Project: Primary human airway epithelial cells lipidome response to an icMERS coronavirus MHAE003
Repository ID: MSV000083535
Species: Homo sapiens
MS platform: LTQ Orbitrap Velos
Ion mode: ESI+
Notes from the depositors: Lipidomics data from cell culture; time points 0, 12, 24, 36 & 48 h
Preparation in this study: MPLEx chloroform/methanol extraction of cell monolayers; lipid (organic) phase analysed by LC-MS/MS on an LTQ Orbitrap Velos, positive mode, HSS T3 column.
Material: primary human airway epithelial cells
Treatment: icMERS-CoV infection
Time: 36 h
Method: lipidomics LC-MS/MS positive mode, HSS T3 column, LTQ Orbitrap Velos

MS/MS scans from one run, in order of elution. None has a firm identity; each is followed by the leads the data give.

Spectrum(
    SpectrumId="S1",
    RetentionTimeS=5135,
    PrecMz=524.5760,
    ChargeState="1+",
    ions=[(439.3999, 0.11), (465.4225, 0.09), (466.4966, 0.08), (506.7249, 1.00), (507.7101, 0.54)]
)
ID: Best ion formula, uncertain: C35H74NO+.

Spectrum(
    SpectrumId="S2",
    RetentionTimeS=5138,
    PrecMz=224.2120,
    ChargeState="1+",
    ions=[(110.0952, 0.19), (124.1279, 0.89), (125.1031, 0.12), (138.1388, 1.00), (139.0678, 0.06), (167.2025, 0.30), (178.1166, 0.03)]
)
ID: The ion is C13H26N3+. This scan alone may not settle the call. Some main peaks are unassigned, so the spectrum may be mixed.

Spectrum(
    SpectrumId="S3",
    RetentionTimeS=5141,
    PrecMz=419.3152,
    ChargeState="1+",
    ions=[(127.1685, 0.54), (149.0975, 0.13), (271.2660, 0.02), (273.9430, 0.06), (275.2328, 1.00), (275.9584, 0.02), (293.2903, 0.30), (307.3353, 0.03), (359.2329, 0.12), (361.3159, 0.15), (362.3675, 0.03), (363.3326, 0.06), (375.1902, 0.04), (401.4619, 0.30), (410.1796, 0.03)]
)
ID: Best ion formula, uncertain: C26H43O4+. This scan alone may not settle the call. Some main peaks are unassigned, so the spectrum may be mixed.

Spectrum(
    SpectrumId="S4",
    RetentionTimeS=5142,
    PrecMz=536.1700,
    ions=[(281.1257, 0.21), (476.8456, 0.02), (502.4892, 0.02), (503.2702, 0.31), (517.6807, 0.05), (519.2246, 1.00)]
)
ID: Reads as siloxane background ion. This scan alone may not settle the call.

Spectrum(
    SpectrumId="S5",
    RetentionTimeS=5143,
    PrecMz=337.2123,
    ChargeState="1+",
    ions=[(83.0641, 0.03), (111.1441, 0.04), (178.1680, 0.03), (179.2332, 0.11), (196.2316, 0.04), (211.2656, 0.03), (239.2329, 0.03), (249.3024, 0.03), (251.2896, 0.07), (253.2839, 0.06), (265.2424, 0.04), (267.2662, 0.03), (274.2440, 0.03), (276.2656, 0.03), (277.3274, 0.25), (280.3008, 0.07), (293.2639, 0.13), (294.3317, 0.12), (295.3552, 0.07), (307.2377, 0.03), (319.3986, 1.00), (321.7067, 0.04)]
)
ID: Best ion formula, uncertain: C18H29N2O4+. This scan alone may not settle the call. Some main peaks are unassigned, so the spectrum may be mixed.

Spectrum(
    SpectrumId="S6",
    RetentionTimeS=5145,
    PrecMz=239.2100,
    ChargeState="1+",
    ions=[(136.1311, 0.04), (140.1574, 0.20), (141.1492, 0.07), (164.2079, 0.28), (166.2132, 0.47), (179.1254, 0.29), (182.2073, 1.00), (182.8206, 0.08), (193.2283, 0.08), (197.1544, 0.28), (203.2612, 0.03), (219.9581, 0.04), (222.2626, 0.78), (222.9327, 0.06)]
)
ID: The ion is C14H27N2O+. This scan alone may not settle the call. Some main peaks are unassigned, so the spectrum may be mixed.

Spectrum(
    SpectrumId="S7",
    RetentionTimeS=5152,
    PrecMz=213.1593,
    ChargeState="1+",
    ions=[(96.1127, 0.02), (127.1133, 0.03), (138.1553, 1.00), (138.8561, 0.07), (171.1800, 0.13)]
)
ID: Best ion formula, uncertain: C11H21N2O2+. Some main peaks are unassigned, so the spectrum may be mixed.

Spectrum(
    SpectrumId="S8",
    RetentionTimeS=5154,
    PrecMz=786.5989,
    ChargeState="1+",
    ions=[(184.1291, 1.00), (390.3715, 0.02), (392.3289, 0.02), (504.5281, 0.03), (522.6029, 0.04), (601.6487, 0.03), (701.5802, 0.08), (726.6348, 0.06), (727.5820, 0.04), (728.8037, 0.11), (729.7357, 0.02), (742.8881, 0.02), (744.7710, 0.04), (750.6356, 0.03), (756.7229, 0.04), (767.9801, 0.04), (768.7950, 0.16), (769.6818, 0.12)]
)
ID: Best ion formula, uncertain: C44H85NO8P+. Some main peaks are unassigned, so the spectrum may be mixed.

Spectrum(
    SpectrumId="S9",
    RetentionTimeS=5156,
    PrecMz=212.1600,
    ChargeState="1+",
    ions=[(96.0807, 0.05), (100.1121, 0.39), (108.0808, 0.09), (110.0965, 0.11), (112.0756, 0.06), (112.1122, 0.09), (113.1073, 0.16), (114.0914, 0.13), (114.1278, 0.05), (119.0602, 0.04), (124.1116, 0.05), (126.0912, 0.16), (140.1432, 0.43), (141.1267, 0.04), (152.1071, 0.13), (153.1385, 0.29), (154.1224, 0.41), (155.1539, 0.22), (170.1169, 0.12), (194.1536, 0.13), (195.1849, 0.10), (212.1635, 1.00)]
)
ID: No confident formula. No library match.

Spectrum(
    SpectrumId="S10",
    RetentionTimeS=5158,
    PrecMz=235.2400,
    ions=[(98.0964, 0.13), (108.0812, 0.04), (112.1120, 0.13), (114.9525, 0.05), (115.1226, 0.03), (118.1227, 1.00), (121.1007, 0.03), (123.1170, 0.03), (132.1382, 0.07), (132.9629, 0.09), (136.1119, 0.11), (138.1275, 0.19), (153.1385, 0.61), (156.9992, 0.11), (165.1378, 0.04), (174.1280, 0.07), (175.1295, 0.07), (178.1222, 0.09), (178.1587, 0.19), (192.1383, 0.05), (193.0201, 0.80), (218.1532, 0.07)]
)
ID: The ion at 118.1227 would be the monomer if this is a proton-bound dimer. Low-mass fragments fit 118.1227 C6H16NO+. No confident formula. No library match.

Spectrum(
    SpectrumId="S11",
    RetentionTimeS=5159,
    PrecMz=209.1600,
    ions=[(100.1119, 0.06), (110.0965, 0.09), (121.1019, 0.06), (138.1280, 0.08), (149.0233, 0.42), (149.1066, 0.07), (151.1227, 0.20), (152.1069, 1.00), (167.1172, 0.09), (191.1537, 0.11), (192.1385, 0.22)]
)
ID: No confident formula. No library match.

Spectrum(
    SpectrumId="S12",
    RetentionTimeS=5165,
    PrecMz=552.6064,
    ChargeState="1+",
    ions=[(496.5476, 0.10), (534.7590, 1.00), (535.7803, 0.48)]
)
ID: Best ion formula, uncertain: C37H78NO+.

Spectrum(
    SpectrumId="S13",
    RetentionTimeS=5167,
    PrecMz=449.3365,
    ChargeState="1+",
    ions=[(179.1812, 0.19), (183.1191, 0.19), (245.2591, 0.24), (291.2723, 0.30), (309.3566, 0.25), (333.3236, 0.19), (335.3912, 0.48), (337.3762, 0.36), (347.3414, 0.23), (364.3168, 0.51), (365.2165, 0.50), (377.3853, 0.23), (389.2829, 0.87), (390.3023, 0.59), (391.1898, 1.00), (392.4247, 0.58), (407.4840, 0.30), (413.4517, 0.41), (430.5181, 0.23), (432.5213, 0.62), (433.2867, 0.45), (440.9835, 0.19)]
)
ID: Best ion formula, uncertain: C26H45N2O4+.

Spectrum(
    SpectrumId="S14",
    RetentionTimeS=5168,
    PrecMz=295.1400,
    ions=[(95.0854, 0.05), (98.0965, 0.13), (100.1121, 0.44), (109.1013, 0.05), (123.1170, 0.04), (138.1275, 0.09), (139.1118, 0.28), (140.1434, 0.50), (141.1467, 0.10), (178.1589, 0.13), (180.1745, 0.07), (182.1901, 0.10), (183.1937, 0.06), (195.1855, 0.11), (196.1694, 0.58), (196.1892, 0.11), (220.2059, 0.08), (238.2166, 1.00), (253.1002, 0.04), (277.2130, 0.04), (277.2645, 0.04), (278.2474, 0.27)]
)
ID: Low-mass fragments fit 140.1434 C9H18N+, 138.1275 C9H16N+, 100.1121 C6H14N+, 98.0965 C6H12N+, 95.0854 C7H11+. No confident formula. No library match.

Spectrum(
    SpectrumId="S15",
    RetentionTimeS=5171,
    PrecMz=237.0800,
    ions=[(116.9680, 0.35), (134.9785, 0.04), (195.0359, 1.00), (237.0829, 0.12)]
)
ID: Reads as calcium adduct ion (CaC8H21O3S+).

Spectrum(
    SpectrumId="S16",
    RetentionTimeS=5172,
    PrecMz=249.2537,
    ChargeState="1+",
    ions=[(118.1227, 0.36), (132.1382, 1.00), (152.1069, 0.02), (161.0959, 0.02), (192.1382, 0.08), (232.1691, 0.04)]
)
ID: Low-mass fragments fit 132.1382 C7H18NO+, 118.1227 C6H16NO+. No confident formula. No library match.

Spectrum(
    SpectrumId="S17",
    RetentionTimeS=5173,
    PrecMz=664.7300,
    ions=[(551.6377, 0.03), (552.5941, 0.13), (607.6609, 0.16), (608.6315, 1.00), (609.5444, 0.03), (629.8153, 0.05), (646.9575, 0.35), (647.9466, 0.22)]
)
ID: Reads as inorganic or metal-containing ion. This scan alone may not settle the call.

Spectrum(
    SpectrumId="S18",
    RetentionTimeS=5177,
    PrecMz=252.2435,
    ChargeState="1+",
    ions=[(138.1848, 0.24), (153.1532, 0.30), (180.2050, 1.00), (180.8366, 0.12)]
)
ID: The ion is C15H30N3+. This scan alone may not settle the call. Some main peaks are unassigned, so the spectrum may be mixed.

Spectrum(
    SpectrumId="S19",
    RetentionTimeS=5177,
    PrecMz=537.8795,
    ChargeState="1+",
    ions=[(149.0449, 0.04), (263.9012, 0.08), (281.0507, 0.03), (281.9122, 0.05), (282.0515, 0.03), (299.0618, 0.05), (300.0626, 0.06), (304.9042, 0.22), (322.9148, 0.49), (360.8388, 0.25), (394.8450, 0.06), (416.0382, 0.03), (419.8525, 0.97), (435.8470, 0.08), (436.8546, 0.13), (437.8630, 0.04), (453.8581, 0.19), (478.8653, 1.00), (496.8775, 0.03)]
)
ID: Reads as inorganic or metal-containing ion.

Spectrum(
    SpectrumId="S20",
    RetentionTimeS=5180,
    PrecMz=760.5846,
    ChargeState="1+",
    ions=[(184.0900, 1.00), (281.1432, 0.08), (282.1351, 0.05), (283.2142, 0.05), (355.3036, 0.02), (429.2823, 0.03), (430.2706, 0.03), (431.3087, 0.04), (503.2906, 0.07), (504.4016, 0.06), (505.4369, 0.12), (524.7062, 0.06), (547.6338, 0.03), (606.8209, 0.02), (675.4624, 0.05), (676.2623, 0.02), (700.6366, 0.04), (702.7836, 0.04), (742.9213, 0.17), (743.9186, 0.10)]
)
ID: Best ion formula, uncertain: C42H83NO8P+.

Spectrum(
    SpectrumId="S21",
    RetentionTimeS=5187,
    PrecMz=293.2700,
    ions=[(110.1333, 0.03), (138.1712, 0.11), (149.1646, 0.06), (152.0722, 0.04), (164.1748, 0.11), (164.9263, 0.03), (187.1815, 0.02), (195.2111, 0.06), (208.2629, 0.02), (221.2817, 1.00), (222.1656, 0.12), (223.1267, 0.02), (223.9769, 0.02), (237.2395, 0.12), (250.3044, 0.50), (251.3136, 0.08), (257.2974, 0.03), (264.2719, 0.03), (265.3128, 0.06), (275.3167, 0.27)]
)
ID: The ion is C17H33N4+. This scan alone may not settle the call. Some main peaks are unassigned, so the spectrum may be mixed.

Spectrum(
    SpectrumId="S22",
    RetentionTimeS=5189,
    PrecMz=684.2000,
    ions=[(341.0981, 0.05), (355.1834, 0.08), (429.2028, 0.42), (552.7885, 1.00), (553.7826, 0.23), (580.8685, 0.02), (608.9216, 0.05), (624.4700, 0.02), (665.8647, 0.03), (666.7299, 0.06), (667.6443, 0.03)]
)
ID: Reads as siloxane background ion. This scan alone may not settle the call.
